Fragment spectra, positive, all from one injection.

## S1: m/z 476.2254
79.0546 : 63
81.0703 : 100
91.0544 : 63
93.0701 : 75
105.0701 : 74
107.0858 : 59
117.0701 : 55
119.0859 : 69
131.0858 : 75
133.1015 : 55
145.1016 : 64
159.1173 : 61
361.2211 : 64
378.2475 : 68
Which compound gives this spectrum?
Fragments with one fitting formula: 159.1173 C12H15+, 145.1016 C11H13+, 133.1015 C10H13+, 131.0858 C10H11+, 119.0859 C9H11+, 117.0701 C9H9+, 107.0858 C8H11+, 105.0701 C8H9+, 93.0701 C7H9+, 91.0544 C7H7+, 81.0703 C6H9+, 79.0546 C6H7+. Often a marker: 91.0544 (benzyl or tropylium); isomers are possible. RT = 7.5 min

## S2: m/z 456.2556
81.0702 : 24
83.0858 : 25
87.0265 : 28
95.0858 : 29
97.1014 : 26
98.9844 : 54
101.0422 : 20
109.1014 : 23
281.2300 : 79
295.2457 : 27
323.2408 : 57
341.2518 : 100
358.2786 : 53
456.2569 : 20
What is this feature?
Fragments with one fitting formula: 109.1014 C8H13+, 97.1014 C7H13+, 95.0858 C7H11+, 83.0858 C6H11+, 81.0702 C6H9+. RT = 7.6 min

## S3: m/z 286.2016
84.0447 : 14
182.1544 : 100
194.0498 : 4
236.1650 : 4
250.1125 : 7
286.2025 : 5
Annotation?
Fragments with one fitting formula: 84.0447 C4H6NO+. RT = 7.6 min

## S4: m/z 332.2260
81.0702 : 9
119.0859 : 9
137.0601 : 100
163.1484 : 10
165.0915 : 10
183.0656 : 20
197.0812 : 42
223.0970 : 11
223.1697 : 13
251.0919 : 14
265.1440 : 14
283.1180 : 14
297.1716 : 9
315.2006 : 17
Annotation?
Fragments with one fitting formula: 119.0859 C9H11+, 81.0702 C6H9+. RT = 7.7 min

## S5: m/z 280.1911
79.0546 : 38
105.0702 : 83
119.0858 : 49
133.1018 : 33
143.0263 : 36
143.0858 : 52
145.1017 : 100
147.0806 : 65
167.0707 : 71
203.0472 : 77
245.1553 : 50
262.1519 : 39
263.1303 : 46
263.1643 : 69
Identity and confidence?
Fragments with one fitting formula: 167.0707 C9H11O3+, 145.1017 C11H13+, 133.1018 C10H13+, 119.0858 C9H11+, 105.0702 C8H9+, 79.0546 C6H7+. RT = 7.7 min

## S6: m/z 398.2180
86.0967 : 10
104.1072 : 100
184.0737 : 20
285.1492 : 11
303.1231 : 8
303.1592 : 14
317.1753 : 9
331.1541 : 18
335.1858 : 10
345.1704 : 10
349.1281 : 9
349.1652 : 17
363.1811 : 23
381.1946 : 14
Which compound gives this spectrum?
Fragments with one fitting formula: 104.1072 C5H14NO+, 86.0967 C5H12N+. Often a marker: 104.1072 (choline); isomers are possible. RT = 7.7 min

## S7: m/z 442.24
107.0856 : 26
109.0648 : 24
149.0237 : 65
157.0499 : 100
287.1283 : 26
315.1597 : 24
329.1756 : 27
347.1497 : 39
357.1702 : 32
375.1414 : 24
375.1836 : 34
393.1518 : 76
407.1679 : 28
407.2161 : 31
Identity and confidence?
Fragments with one fitting formula: 157.0499 C7H9O4+, 109.0648 C7H9O+, 107.0856 C8H11+. RT = 7.7 min

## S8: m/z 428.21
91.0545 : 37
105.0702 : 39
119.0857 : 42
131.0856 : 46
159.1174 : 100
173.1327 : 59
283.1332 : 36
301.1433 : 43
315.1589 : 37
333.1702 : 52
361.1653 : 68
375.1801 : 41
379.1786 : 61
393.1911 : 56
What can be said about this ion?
Fragments with one fitting formula: 173.1327 C13H17+, 159.1174 C12H15+, 131.0856 C10H11+, 119.0857 C9H11+, 105.0702 C8H9+, 91.0545 C7H7+. Often a marker: 91.0545 (benzyl or tropylium); isomers are possible. RT = 7.8 min

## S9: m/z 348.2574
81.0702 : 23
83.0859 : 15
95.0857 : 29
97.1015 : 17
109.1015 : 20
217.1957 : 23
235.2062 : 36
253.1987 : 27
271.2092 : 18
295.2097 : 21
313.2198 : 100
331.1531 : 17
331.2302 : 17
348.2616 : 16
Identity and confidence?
Fragments with one fitting formula: 109.1015 C8H13+, 97.1015 C7H13+, 95.0857 C7H11+, 83.0859 C6H11+, 81.0702 C6H9+. RT = 7.8 min

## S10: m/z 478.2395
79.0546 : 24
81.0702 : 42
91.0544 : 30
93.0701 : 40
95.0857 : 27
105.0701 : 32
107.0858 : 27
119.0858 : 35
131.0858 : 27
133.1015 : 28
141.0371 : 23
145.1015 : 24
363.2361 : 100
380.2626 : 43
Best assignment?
Fragments with one fitting formula: 145.1015 C11H13+, 133.1015 C10H13+, 131.0858 C10H11+, 119.0858 C9H11+, 107.0858 C8H11+, 105.0701 C8H9+, 95.0857 C7H11+, 93.0701 C7H9+, 91.0544 C7H7+, 81.0702 C6H9+, 79.0546 C6H7+. Often a marker: 91.0544 (benzyl or tropylium); isomers are possible. RT = 7.8 min

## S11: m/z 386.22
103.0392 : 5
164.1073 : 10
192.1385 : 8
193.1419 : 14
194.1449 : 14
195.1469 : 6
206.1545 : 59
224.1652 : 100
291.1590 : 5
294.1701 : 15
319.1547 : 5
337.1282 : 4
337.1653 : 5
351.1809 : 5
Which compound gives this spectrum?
Fragments with one fitting formula: 164.1073 C10H14NO+. RT = 7.8 min

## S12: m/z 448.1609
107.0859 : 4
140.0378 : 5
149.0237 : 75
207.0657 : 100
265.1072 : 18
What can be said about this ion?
No confident match or formula. RT = 7.8 min

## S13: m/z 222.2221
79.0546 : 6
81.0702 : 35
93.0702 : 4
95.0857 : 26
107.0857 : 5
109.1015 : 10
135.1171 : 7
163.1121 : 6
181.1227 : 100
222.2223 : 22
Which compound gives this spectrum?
Fragments with one fitting formula: 135.1171 C10H15+, 109.1015 C8H13+, 95.0857 C7H11+, 81.0702 C6H9+, 79.0546 C6H7+. RT = 7.8 min

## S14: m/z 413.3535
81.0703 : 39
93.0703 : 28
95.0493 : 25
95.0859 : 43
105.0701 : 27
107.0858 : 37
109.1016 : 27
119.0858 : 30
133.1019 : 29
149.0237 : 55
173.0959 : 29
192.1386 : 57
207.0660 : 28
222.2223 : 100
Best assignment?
Fragments with one fitting formula: 133.1019 C10H13+, 119.0858 C9H11+, 109.1016 C8H13+, 107.0858 C8H11+, 105.0701 C8H9+, 95.0859 C7H11+, 95.0493 C6H7O+, 93.0703 C7H9+, 81.0703 C6H9+. RT = 7.8 min

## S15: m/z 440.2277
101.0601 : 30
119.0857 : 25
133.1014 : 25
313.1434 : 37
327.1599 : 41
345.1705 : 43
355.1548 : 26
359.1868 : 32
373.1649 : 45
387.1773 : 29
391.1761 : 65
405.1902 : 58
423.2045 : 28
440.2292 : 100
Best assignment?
Fragments with one fitting formula: 133.1014 C10H13+, 119.0857 C9H11+, 101.0601 C5H9O2+. RT = 7.9 min

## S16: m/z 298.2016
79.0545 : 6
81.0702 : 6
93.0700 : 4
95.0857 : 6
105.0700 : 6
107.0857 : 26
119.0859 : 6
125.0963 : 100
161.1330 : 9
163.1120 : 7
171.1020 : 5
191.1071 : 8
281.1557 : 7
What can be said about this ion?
Fragments with one fitting formula: 163.1120 C11H15O+, 161.1330 C12H17+, 125.0963 C8H13O+, 119.0859 C9H11+, 107.0857 C8H11+, 105.0700 C8H9+, 95.0857 C7H11+, 81.0702 C6H9+, 79.0545 C6H7+. RT = 7.9 min

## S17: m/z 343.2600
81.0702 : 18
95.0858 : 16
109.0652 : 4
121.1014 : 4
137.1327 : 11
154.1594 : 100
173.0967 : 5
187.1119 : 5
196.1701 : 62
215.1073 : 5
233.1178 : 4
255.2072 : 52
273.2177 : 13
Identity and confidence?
Fragments with one fitting formula: 154.1594 C10H20N+, 137.1327 C10H17+, 95.0858 C7H11+, 81.0702 C6H9+. RT = 8.0 min

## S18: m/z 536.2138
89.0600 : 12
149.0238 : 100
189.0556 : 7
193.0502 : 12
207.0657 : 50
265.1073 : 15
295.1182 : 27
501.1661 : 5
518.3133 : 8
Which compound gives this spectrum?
Fragments with one fitting formula: 89.0600 C4H9O2+. RT = 8.0 min

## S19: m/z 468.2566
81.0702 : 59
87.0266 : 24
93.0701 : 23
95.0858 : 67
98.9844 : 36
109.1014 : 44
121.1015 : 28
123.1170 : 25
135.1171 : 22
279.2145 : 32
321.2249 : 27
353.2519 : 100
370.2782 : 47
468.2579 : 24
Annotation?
Fragments with one fitting formula: 135.1171 C10H15+, 123.1170 C9H15+, 121.1015 C9H13+, 109.1014 C8H13+, 95.0858 C7H11+, 93.0701 C7H9+, 81.0702 C6H9+. RT = 8.0 min

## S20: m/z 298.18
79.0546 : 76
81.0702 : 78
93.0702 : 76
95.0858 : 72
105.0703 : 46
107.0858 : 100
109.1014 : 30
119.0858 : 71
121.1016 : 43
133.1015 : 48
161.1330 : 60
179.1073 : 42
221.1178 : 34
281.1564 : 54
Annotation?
Fragments with one fitting formula: 161.1330 C12H17+, 133.1015 C10H13+, 121.1016 C9H13+, 119.0858 C9H11+, 109.1014 C8H13+, 107.0858 C8H11+, 105.0703 C8H9+, 95.0858 C7H11+, 93.0702 C7H9+, 81.0702 C6H9+, 79.0546 C6H7+. RT = 8.0 min

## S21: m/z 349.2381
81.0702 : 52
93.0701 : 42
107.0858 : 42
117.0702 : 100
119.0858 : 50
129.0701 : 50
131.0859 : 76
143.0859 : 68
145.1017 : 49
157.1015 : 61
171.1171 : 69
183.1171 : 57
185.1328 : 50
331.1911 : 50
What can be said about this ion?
Fragments with one fitting formula: 171.1171 C13H15+, 157.1015 C12H13+, 145.1017 C11H13+, 143.0859 C11H11+, 131.0859 C10H11+, 129.0701 C10H9+, 119.0858 C9H11+, 117.0702 C9H9+, 107.0858 C8H11+, 93.0701 C7H9+, 81.0702 C6H9+. RT = 8.2 min

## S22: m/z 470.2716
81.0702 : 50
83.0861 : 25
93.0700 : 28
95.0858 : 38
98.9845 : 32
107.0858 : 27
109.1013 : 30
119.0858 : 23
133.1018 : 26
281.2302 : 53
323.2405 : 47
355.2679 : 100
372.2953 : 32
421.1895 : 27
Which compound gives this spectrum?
Fragments with one fitting formula: 133.1018 C10H13+, 119.0858 C9H11+, 109.1013 C8H13+, 107.0858 C8H11+, 95.0858 C7H11+, 93.0700 C7H9+, 83.0861 C6H11+, 81.0702 C6H9+. RT = 8.2 min

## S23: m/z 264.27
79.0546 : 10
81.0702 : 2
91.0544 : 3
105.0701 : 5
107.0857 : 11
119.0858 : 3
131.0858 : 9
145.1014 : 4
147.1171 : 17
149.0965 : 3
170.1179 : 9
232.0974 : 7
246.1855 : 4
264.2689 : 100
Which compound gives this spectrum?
Likely siloxane background ion. This scan alone may not settle the call. Estimated probability 0.93. RT = 8.2 min

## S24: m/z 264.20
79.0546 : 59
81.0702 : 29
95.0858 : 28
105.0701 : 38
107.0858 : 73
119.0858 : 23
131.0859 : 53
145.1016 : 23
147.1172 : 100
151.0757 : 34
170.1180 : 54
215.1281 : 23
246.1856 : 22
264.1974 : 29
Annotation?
Unassigned. RT = 8.3 min

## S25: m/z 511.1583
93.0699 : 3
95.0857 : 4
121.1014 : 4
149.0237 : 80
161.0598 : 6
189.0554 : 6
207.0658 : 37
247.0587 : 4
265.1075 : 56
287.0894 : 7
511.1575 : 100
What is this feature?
No confident match or formula. RT = 8.3 min

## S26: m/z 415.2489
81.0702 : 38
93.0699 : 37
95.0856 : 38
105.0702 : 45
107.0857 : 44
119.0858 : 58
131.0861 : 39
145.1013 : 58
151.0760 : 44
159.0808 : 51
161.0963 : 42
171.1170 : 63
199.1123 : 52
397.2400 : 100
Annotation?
Fragments with one fitting formula: 171.1170 C13H15+, 151.0760 C9H11O2+, 145.1013 C11H13+, 131.0861 C10H11+, 119.0858 C9H11+, 107.0857 C8H11+, 105.0702 C8H9+, 95.0856 C7H11+, 93.0699 C7H9+, 81.0702 C6H9+. RT = 8.3 min

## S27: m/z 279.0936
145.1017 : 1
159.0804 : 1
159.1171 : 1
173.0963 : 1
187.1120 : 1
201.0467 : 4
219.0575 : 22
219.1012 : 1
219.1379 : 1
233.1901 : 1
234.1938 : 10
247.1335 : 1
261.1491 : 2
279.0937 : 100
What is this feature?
No confident match or formula. RT = 8.4 min

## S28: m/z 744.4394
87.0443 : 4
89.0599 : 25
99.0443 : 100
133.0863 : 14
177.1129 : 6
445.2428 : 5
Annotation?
Fragments with one fitting formula: 133.0863 C6H13O3+, 99.0443 C5H7O2+, 89.0599 C4H9O2+. Often a marker: 89.0599 (polyethylene glycol unit); isomers are possible. RT = 8.4 min

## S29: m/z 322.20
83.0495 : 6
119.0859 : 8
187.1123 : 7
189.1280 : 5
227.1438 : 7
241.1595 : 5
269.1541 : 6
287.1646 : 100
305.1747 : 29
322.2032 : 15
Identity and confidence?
Fragments with one fitting formula: 119.0859 C9H11+, 83.0495 C5H7O+. RT = 8.5 min

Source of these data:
Source given for the study: environmental samples
Instrument: Q Exactive
Material: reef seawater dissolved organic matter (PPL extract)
Setting: coral reef, Moorea
Extract: solid-phase extraction (PPL)
Dataset: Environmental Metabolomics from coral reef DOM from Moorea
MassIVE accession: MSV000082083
